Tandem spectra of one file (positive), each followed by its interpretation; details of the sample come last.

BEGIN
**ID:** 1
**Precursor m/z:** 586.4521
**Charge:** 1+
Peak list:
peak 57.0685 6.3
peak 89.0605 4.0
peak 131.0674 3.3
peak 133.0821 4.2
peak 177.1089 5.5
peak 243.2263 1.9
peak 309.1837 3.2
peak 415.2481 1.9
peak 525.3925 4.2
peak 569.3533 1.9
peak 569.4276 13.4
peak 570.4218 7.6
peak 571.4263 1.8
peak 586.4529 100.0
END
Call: Ion formula probably C29H64NO10+. Retention 2.4 min.
Assigned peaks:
- 586.4529 C29H64NO10+ precursor
- 570.4218 C28H60NO10+
- 569.4276 C29H61O10+
- 89.0605 C4H9O2+
- 57.0685 C4H9+

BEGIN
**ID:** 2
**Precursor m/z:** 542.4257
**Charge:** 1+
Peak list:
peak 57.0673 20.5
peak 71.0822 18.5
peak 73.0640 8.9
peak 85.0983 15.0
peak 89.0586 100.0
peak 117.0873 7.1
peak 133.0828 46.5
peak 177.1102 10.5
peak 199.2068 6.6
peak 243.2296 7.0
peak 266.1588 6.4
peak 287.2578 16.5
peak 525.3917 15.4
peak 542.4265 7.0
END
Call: Ion C27H60NO9+, likely [M+NH4]+ of C27H56O9; structure open. Likely class: Organooxygen compounds. This scan alone may not settle the call. Retention 2.5 min.
Assigned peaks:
- 542.4265 C27H60NO9+ precursor
- 287.2578 C17H35O3+
- 266.1588 C11H24NO6+
- 243.2296 C15H31O2+
- 199.2068 C13H27O+
- 177.1102 C8H17O4+
- 89.0586 C4H9O2+
- 73.0640 C4H9O+
Structure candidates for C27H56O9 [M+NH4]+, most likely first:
- CCCCCCCCCCCOCCOCCOCCOCCOCCOCCOCCOCCO: 0.44
- not listed: 0.56

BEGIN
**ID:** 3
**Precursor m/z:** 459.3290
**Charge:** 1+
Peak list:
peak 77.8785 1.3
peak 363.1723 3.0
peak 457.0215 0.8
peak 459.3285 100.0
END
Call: Ion formula C23H48NaO7+; adduct and structure open. This ion alone may not settle the call. Retention 2.5 min.

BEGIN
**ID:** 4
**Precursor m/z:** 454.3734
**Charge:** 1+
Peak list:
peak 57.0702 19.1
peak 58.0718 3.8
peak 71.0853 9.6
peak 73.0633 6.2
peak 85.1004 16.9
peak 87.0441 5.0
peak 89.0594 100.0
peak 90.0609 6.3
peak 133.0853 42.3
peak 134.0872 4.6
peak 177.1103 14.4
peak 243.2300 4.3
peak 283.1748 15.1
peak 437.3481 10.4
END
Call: Tentatively CCCCCCCCCCCOCCOCCOCCOCCOCCOCCO or a related isomer (C23H48O7, [M+NH4]+). Likely class: Organooxygen compounds. Retention 2.5 min.
Assigned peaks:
- 437.3481 C23H49O7+
- 283.1748 C12H27O7+
- 243.2300 C15H31O2+
- 177.1103 C8H17O4+
- 133.0853 C6H13O3+
- 89.0594 C4H9O2+
- 87.0441 C4H7O2+
- 85.1004 C6H13+
- 73.0633 C4H9O+
- 71.0853 C5H11+
- 57.0702 C4H9+
Structure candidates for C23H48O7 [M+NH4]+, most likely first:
- CCCCCCCCCCCOCCOCCOCCOCCOCCOCCO: 0.66
- not listed: 0.34

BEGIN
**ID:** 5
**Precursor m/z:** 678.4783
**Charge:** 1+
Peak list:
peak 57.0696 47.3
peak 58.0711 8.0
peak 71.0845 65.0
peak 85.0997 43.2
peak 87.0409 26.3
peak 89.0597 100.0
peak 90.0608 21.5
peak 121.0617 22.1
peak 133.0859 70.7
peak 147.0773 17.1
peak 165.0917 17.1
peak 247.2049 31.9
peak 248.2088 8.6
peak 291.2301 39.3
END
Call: Tentatively CC(C)CCCCCCc1ccc(OCCOCCOCCOCCOCCOCCOCCOCCOCCOCCO)cc1 or a related isomer (C35H64O11, [M+NH4]+). Likely class: Phenol ethers. Retention 2.5 min.
Assigned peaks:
- 291.2301 C19H31O2+
- 247.2049 C17H27O+
- 165.0917 C10H13O2+
- 133.0859 C6H13O3+
- 89.0597 C4H9O2+
- 85.0997 C6H13+
- 71.0845 C5H11+
- 57.0696 C4H9+
Structure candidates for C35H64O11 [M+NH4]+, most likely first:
- CCCCCCCCCc1ccc(OCCOCCOCCOCCOCCOCCOCCOCCOCCOCCO)cc1: 0.29
- CCCCCCC(C)(C)c1ccc(OCCOCCOCCOCCOCCOCCOCCOCCOCCOCCO)cc1: 0.14
- CC(C)C(C)CC(C)(C)c1ccc(OCCOCCOCCOCCOCCOCCOCCOCCOCCOCCO)cc1: 0.06
- CC(C)CCCCCCc1ccc(OCCOCCOCCOCCOCCOCCOCCOCCOCCOCCO)cc1: 0.03
- not listed: 0.48

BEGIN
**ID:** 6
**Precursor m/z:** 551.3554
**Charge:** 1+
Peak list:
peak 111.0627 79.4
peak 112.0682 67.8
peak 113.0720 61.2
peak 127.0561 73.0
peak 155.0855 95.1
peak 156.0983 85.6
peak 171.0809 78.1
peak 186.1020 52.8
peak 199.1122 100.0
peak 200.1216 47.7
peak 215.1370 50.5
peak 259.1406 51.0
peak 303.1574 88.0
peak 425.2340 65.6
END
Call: Ion formula probably C29H52NaO8+. This ion alone may not settle the call. Retention 2.5 min.

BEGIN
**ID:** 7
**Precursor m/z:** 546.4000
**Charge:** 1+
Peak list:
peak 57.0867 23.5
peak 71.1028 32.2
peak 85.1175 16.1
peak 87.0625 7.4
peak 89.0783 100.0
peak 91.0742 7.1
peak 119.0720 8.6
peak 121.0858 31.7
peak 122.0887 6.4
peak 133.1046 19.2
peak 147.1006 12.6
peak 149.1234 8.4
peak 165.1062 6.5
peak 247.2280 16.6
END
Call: Ion formula probably C29H56NO8+. This scan alone may not settle the call. Much of the strong signal is not assigned to this ion. Retention 2.5 min.

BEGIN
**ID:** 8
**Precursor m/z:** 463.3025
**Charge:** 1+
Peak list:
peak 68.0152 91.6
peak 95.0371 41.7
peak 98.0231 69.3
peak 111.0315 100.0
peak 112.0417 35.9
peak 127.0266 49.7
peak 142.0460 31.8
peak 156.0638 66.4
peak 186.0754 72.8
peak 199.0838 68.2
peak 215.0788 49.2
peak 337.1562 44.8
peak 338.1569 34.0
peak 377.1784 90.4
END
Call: Ion formula probably C25H44NaO6+. This scan alone may not settle the call. Retention 2.5 min.

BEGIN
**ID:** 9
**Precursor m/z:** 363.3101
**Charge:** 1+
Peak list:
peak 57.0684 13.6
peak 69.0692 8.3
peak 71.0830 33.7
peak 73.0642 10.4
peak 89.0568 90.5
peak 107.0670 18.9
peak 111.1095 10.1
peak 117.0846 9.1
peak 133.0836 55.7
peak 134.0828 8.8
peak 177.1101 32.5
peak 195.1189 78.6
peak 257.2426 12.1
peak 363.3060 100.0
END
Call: Ion formula C20H43O5+; adduct and structure open. This scan alone may not settle the call. Much of the strong signal is not assigned to this ion. Retention 2.6 min.

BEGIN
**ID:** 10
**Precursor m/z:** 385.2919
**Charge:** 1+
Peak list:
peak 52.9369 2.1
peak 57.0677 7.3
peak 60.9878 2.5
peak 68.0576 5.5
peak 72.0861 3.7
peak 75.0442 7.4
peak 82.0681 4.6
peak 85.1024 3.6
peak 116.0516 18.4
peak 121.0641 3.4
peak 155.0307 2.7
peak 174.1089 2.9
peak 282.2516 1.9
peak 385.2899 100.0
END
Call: Ion formula C20H42NaO5+; adduct and structure open. This ion alone may not settle the call. Retention 2.6 min.

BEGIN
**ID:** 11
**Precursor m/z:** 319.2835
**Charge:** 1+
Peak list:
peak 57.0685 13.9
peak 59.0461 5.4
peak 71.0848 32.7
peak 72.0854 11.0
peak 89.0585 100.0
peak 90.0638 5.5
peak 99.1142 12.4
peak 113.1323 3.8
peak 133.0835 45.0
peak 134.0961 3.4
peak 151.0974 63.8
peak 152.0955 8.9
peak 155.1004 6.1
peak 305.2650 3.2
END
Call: [M+H]+ of C18H38O4; probably Triethylene Glycol Monododecyl Ether, CCCCCCCCCCCCOCCOCCOCCO or a near isomer. Likely class: Organooxygen compounds. Retention 2.6 min.
Assigned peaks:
- 151.0974 C6H15O4+
- 71.0848 C5H11+
- 57.0685 C4H9+
Structure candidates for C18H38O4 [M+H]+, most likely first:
- Triethylene Glycol Monododecyl Ether, CCCCCCCCCCCCOCCOCCOCCO: 0.74
- not listed: 0.26

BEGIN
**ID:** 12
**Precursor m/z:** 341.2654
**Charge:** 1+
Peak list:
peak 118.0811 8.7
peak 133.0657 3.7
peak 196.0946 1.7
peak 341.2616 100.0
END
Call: Ion formula C18H38NaO4+; adduct and structure open. This ion alone may not settle the call. Retention 2.7 min.

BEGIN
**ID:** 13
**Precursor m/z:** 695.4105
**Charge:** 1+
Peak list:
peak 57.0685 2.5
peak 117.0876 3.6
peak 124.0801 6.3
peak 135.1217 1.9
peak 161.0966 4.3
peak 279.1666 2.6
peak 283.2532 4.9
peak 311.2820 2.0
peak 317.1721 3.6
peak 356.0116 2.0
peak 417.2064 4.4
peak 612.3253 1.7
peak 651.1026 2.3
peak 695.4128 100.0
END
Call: Small ions: 57.0685 C4H9+. Formula: undetermined. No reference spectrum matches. Retention 2.7 min.

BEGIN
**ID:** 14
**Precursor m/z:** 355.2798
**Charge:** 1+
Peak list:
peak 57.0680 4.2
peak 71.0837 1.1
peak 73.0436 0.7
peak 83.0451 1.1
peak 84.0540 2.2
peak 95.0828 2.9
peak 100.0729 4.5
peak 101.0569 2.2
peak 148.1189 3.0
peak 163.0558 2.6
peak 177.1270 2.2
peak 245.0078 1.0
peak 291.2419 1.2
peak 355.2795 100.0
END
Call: Likely siloxane background ion. This scan alone may not settle the call. Retention 2.7 min.

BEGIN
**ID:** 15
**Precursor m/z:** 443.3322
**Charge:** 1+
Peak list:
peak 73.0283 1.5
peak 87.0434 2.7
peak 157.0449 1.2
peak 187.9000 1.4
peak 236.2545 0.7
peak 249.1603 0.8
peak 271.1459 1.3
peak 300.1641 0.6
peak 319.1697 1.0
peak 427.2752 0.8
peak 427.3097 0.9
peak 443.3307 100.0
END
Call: Likely siloxane background ion. This scan alone may not settle the call. Retention 2.7 min.

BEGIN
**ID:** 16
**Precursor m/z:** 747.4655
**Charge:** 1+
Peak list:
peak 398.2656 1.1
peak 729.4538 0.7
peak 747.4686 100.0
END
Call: [M+Na]+ of C40H68O11; probably Nigericin, COC1CC(CC2CCC(C)C(C(C)C(=O)O)O2)OC2(OC(C)(C3CCC(C)(C4OC(C5OC(O)(CO)C(C)CC5C)CC4C)O3)CC2C)C1C or a near isomer. This scan alone may not settle the call. Retention 2.7 min.
Assigned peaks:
- 747.4686 C40H68NaO11+ precursor
- 729.4538 C40H66NaO10+
Structure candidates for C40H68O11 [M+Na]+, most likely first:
- Nigericin, COC1CC(CC2CCC(C)C(C(C)C(=O)O)O2)OC2(OC(C)(C3CCC(C)(C4OC(C5OC(O)(CO)C(C)CC5C)CC4C)O3)CC2C)C1C: 0.37
- COC1CC(CC(O)CCC(C)=CC(C)C(=O)O)OC2(OC(C)(C3CCC(C)(C4OC(C5OC(O)(CO)C(C)CC5C)CC4C)O3)CC2C)C1C: 0.05
- COC1CC(CC2CCC(C)C(C(C)C(=O)O)O2)OC2(OC(C)(C(O)=CCC(C)C(O)=C(C)CCC3OC(O)(CO)C(C)CC3C)CC2C)C1C: 0.03
- not listed: 0.55

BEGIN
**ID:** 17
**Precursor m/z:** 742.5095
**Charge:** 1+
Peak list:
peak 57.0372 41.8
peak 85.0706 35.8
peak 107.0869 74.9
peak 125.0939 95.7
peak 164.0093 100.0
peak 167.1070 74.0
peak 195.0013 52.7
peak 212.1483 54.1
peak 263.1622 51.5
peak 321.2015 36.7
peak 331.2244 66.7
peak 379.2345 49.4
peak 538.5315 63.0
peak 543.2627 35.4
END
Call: Ion formula probably C40H72NO11+. Retention 2.8 min.
Assigned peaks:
- 331.2244 C21H31O3+
- 263.1622 C16H23O3+
- 167.1070 C10H15O2+

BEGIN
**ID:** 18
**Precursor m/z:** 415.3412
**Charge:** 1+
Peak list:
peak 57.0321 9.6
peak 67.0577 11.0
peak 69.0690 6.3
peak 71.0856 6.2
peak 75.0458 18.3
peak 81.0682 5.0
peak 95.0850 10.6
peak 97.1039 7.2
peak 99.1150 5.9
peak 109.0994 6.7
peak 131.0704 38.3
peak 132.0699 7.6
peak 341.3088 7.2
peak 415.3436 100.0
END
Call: Ion C24H47O5+, likely [M+H]+ of C24H46O5; structure open. Likely class: Glycerolipids. This scan alone may not settle the call. Retention 2.8 min.
Assigned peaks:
- 415.3436 C24H47O5+ precursor
- 131.0704 C6H11O3+
- 109.0994 C8H13+
- 99.1150 C7H15+
- 95.0850 C7H11+
- 81.0682 C6H9+
- 71.0856 C5H11+
- 69.0690 C5H9+
- 57.0321 C3H5O+

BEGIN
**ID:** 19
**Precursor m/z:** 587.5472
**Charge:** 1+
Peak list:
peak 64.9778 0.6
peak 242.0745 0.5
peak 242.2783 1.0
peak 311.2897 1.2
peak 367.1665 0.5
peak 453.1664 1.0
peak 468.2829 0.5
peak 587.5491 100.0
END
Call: Ion formula C36H72N2NaO2+; adduct and structure open. This ion alone may not settle the call. Retention 2.9 min.

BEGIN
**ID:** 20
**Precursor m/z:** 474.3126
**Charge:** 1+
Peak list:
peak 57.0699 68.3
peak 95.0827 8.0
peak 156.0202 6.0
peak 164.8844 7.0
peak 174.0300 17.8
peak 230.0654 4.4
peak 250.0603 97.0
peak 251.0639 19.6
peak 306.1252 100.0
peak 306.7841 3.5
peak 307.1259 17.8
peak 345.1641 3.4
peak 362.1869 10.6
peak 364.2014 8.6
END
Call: Ion C28H45NO3P+, likely [M+H]+ of C28H44NO3P; structure open. Likely class: Benzene and substituted derivatives. Retention 2.9 min.
Assigned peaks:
- 364.2014 C20H31NO3P+
- 362.1869 C20H29NO3P+
- 306.1252 C16H21NO3P+
- 250.0603 C12H13NO3P+
- 174.0300 C6H9NO3P+
- 57.0699 C4H9+
Structure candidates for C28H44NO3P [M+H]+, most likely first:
- CC(C)(C)c1ccc(OP(N)(=O)Oc2ccc(C(C)(C)C)cc2C(C)(C)C)c(C(C)(C)C)c1 (in silico): 0.18
- not listed: 0.82

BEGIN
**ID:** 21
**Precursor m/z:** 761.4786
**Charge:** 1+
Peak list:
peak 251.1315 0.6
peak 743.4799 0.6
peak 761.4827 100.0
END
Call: Ion formula C41H70NaO11+; adduct and structure open. This ion alone may not settle the call. Retention 3.1 min.

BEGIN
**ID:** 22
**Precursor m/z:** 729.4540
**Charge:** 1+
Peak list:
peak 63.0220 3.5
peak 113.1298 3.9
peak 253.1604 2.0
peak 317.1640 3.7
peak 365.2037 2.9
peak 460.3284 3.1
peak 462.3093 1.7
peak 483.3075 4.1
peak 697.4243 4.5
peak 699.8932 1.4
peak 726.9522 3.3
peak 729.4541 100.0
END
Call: Ion formula probably C40H66NaO10+. This ion alone may not settle the call. Retention 3.1 min.
Assigned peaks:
- 729.4541 C40H66NaO10+ precursor
- 697.4243 C39H62NaO9+
- 253.1604 C18H21O+

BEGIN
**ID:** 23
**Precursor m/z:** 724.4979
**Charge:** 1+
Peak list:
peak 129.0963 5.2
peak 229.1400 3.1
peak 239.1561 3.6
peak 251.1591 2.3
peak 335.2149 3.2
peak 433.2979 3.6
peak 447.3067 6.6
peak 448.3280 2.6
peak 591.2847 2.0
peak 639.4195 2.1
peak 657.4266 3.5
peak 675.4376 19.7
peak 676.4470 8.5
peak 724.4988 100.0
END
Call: Ion formula probably C40H70NO10+. This ion alone may not settle the call. Retention 3.1 min.
Assigned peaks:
- 724.4988 C40H70NO10+ precursor
- 675.4376 C39H63O9+
- 639.4195 C39H59O7+
- 448.3280 C23H46NO7+
- 447.3067 C27H43O5+
- 433.2979 C26H41O5+

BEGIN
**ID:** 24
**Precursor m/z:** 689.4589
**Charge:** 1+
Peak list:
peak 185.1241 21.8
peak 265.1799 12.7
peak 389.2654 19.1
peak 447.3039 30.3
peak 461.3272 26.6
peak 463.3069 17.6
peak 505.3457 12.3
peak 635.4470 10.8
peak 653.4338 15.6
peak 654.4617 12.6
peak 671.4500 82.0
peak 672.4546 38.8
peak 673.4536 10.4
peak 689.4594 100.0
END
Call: Precursor loses H2O to 671.4500, 2 H2O to 653.4338. Formula: undetermined. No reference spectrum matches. Retention 3.1 min.

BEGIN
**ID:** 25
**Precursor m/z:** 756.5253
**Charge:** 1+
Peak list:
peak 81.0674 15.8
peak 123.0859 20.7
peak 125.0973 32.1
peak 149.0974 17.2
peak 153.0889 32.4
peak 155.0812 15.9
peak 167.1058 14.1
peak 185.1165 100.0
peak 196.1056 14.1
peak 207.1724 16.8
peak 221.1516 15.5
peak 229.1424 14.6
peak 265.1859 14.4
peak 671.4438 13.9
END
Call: Ion formula probably C41H74NO11+. This scan alone may not settle the call. Retention 3.1 min.
Assigned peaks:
- 671.4438 C40H63O8+
- 229.1424 C12H21O4+
- 221.1516 C14H21O2+
- 207.1724 C14H23O+
- 185.1165 C10H17O3+
- 167.1058 C10H15O2+
- 153.0889 C9H13O2+
- 125.0973 C8H13O+
Structure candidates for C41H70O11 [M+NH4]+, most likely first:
- COC1CC(CC2CCC(C)C(C(C)C(=O)O)O2)OC2(OC(C)(C3CCC(C)(C4OC(C5OC(CO)(OC)C(C)CC5C)CC4C)O3)CC2C)C1C: 0.10
- CCC(C(=O)O)C1CCC(C)C(C(C)C(O)C(C)C(=O)C(CC)C2OOC3(CCC(C)(C4CCC(O)(CC)C(C)O4)O3)C(O)C=CC(C)CC2C)O1: 0.08
- CCC(C(=O)O)C1CCC(C)C(C(C)C(O)C(C)C(=O)C(CC)C2OC3(C=CC(O)CCC(C)(C4CCC(O)(CC)C(C)O4)OO3)C(C)CC2C)O1: 0.05
- COCC1CC(CC(O)CCC(C)C=C(C)C(=O)O)OC2(OC(C)(C3CCC(C)(C4OC(C5OC(O)(CO)C(C)CC5C)CC4C)O3)CC2C)C1C: 0.04
- 29-O-Methylabierixin, COC1CC(CC(O)CCC(C)C=C(C)C(=O)O)OC2(OC(C)(C3CCC(C)(C4OC(C5OC(CO)(OC)C(C)CC5C)CC4C)O3)CC2C)C1C: 0.03
- not listed: 0.70

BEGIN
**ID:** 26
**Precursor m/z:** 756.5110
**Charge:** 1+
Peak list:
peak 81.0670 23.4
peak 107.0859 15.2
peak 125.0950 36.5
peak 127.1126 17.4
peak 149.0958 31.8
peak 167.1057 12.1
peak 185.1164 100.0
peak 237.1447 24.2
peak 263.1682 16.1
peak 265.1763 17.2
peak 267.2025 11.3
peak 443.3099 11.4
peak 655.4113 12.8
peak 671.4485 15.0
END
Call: Ion formula probably C41H75NO9P+. This scan alone may not settle the call. Retention 3.1 min.
Assigned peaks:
- 265.1763 C16H25O3+
- 185.1164 C10H17O3+
- 167.1057 C10H15O2+
- 149.0958 C10H13O+
- 127.1126 C8H15O+
- 125.0950 C8H13O+
- 107.0859 C8H11+

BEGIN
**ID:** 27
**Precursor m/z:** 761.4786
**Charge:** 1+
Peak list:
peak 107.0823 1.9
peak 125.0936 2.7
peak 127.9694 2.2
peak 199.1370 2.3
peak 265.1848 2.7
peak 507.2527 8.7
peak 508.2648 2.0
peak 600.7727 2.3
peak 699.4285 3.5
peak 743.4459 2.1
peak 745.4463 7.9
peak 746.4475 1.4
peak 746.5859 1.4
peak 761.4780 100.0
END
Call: Ion formula probably C41H70NaO11+. This ion alone may not settle the call. Retention 3.1 min.

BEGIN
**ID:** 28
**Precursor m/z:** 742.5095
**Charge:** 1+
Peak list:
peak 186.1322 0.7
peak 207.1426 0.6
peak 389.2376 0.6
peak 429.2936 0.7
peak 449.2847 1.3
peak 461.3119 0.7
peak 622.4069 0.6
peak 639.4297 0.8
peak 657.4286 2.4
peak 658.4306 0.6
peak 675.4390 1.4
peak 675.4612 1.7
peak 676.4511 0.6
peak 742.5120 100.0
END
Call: Ion formula probably C40H72NO11+. This scan alone may not settle the call. Retention 3.2 min.
Assigned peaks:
- 742.5120 C40H72NO11+ precursor
- 675.4612 C36H67O11+
- 675.4390 C39H63O9+
- 657.4286 C39H61O8+
- 449.2847 C26H41O6+

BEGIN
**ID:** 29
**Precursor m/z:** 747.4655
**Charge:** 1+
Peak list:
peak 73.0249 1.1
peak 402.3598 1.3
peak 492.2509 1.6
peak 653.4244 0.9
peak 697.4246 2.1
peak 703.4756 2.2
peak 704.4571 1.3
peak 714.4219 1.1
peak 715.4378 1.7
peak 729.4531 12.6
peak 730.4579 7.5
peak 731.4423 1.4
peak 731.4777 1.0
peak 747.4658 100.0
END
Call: Tentatively Nigericin, COC1CC(CC2CCC(C)C(C(C)C(=O)O)O2)OC2(OC(C)(C3CCC(C)(C4OC(C5OC(O)(CO)C(C)CC5C)CC4C)O3)CC2C)C1C (C40H68O11, [M+Na]+). Retention 3.3 min.
Assigned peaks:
- 747.4658 C40H68NaO11+ precursor
- 729.4531 C40H66NaO10+
- 715.4378 C39H64NaO10+
- 703.4756 C39H68NaO9+
Structure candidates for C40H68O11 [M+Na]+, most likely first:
- Nigericin, COC1CC(CC2CCC(C)C(C(C)C(=O)O)O2)OC2(OC(C)(C3CCC(C)(C4OC(C5OC(O)(CO)C(C)CC5C)CC4C)O3)CC2C)C1C: 0.68
- CC1CC(C)C(O)(CO)OC1C1CC(C)C(C2(C)CCC(C3(C)CC(C)C4(OC(CC5CCC(C)C(C(C)C(=O)O)O5)CC(CO)C4C)O3)O2)O1: 0.03
- not listed: 0.29

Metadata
Organism or sample type: Antarctic bacteria
Mass spectrometer: Agilent QTOF
Title: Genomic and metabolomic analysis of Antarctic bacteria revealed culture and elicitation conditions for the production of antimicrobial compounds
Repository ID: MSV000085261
